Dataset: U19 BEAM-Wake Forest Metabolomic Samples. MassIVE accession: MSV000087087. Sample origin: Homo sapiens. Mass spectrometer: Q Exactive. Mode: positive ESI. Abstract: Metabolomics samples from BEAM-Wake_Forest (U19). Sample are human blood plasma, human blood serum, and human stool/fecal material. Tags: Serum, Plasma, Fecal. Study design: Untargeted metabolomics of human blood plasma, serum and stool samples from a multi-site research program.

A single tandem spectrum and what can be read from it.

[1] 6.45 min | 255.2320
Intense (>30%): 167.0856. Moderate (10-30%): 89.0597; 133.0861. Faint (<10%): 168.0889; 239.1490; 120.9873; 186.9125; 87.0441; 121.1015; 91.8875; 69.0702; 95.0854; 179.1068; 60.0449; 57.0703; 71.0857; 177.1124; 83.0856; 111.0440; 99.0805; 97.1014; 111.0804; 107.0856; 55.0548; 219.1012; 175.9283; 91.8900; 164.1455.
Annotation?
Ion formula probably C16H31O2+. Some main peaks are unassigned, so the spectrum may be mixed.
